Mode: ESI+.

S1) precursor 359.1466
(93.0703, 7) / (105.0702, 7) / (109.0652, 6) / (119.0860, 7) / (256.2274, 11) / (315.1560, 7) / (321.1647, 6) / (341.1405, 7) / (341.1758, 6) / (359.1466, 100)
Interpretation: Best ion formula, uncertain: C18H24NaO6+. Retention time: 6.9 min.

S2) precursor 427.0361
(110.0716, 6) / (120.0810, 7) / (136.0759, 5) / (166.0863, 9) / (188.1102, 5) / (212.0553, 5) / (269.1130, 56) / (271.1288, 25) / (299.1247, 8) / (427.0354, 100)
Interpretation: By mass alone: 136.0759 C8H10NO+, 120.0810 C8H10N+, 110.0716 C5H8N3+. Retention time: 1.4 min.

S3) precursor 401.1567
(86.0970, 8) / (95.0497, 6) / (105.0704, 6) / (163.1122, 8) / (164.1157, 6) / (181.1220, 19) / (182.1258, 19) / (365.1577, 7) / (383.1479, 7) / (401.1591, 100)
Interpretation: Neutral losses: H2O to 383.1479. By mass alone: 163.1122 C11H15O+, 105.0704 C8H9+, 86.0970 C5H12N+. Possible markers: 86.0970 (leucine or isoleucine immonium). Retention time: 5.6 min.

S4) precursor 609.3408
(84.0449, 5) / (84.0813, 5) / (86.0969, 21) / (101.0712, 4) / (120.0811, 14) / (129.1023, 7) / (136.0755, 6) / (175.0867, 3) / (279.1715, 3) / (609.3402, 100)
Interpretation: By mass alone: 129.1023 C6H13N2O+, 120.0811 C8H10N+, 86.0969 C5H12N+. Possible markers: 120.0811 (phenylalanine immonium), 86.0969 (leucine or isoleucine immonium). Retention time: 4.2 min.

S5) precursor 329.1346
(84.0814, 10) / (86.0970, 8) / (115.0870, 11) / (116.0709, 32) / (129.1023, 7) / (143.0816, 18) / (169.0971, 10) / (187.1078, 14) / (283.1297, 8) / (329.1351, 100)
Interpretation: Likely formula C14H20N2O7 ([M+H]+, ion C14H21N2O7+). Retention time: 1.0 min.
Ranked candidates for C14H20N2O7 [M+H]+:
- 0.10 CC=C(NC1=C(OC)C(=NCC(=O)O)CC(O)(CO)C1)C(=O)O
- 0.04 COC1=C(NCC(=O)O)CC(=CO)C=C1NC(C(=O)O)C(C)O
- 0.86 none of these

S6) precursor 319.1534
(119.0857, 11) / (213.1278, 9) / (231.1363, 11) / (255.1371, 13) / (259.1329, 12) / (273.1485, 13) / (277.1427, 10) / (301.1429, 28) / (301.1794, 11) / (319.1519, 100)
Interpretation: Neutral losses: H2O to 301.1429, CH2O2 to 273.1485, C2H4O2 to 259.1329, CH2O2 + H2O to 255.1371. By mass alone: 119.0857 C9H11+. Retention time: 6.9 min.

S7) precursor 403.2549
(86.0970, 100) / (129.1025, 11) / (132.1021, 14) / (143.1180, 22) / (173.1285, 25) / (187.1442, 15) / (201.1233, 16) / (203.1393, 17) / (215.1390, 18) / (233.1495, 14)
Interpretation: Best ion formula, uncertain: C18H35N4O6+. Retention time: 3.8 min.

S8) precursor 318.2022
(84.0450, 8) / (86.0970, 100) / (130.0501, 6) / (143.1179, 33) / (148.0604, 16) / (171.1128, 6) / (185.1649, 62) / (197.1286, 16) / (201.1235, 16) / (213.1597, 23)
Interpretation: Tentatively Ile-Ser-Val, CCC(C)C(N)C(=O)NC(CO)C(=O)NC(C(=O)O)C(C)C or a related isomer (C14H27N3O5, [M+H]+). Likely class: Polypeptides. Retention time: 1.6 min.

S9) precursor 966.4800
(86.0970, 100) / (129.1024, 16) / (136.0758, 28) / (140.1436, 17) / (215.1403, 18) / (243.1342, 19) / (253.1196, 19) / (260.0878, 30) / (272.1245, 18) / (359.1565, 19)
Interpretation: Assigned ions: 272.1245 C11H18N3O5+, 260.0878 C9H14N3O6+, 243.1342 C11H19N2O4+, 215.1403 C10H19N2O3+, 136.0758 C8H10NO+, 86.0970 C5H12N+. Best ion formula, uncertain: C43H68N9O16+. Retention time: 4.7 min.

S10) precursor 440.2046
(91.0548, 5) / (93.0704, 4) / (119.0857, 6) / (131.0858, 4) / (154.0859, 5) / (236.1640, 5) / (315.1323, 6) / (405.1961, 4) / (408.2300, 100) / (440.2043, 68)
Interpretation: Best ion formula, uncertain: C23H31NNaO6+. Another ion of the same compound would help confirm this. Some main peaks are unassigned, so the spectrum may be mixed. Retention time: 6.5 min.

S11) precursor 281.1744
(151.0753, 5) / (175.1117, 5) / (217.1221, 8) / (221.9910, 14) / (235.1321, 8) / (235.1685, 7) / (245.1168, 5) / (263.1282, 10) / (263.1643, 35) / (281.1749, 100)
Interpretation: Likely formula C16H24O4 ([M+H]+, ion C16H25O4+). Retention time: 5.6 min.

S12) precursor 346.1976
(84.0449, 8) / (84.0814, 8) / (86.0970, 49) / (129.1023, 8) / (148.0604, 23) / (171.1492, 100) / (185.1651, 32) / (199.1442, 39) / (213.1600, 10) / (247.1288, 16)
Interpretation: Main product ions: 171.1492 C9H19N2O+, 86.0970 C5H12N+. Tentatively Val-Val-Glu, CC(C)C(N)C(=O)NC(C(=O)NC(CCC(=O)O)C(=O)O)C(C)C or a related isomer (C15H27N3O6, [M+H]+). Likely class: Polypeptides. Retention time: 1.1 min.
Ranked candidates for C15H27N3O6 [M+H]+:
- 0.52 Val-Val-Glu, CC(C)C(N)C(=O)NC(C(=O)NC(CCC(=O)O)C(=O)O)C(C)C
- 0.48 none of these

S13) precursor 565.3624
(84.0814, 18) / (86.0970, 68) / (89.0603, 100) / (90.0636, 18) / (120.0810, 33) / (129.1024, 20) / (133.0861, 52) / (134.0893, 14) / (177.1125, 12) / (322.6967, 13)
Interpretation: Composition C24H54NO13+; not identified further. Likely class: Organooxygen compounds. The selected precursor is its M+1 isotope peak. Retention time: 4.4 min.

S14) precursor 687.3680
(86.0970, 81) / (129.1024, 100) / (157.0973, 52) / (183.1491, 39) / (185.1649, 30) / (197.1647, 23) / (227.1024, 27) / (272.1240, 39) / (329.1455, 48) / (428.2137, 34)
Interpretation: By mass alone: 157.0973 C7H13N2O2+, 129.1024 C6H13N2O+, 86.0970 C5H12N+. Possible markers: 86.0970 (leucine or isoleucine immonium). Retention time: 4.1 min.

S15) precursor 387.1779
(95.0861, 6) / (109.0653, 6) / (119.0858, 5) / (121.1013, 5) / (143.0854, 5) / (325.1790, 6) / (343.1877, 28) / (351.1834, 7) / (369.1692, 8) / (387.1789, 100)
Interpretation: Neutral losses: H2O to 369.1692. By mass alone: 119.0858 C9H11+, 109.0653 C7H9O+, 95.0861 C7H11+. Retention time: 6.3 min.

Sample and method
Source given for the study: environmental samples
Acquired on: Q Exactive
Extract: PPL solid-phase extraction
Material: seawater dissolved organic matter
Method: positive mode
Project: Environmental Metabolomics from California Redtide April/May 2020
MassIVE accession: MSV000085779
